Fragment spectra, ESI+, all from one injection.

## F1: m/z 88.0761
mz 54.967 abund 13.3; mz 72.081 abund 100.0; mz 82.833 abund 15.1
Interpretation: Ion formula probably C4H10NO+. It comes off at 514 s. Energy setting: 35.

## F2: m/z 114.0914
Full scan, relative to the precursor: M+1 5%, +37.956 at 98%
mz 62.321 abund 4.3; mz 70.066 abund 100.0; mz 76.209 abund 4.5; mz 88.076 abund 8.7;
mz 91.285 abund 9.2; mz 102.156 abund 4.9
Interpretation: C6H12NO+; most likely C6H11NO as [M+H]+. No structure assigned. It comes off at 517 s. Energy setting: 35.
Annotated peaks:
- 70.066: C4H8N+ (loss of C2H4O)
- 88.076: C4H10NO+ (loss of C2H2)
Possible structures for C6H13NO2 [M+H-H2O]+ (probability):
- 0.17 4-(2-Hydroxyethyl)morpholine, OCCN1CCOCC1
- 0.83 something else

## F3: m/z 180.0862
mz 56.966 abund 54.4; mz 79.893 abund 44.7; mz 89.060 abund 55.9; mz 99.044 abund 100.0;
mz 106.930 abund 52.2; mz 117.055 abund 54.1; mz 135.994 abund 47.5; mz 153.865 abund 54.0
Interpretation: Ion formula probably C6H14NO5+. Some main peaks are unassigned, so the spectrum may be mixed. The spectrum may be mixed. It comes off at 517 s. Energy setting: 35.

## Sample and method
Sample origin: Mus musculus
Acquired on: Thermo Q Exactive Orbitrap
Study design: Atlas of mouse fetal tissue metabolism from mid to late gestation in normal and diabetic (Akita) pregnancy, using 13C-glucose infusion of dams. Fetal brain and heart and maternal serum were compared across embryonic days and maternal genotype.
Health: diabetic pregnancy (hyperglycemic)
Treatment: 13C-glucose infusion of dam for 3 hours
Time: embryonic day 12
Material: fetal heart
Genotype: Akita diabetic dam
Data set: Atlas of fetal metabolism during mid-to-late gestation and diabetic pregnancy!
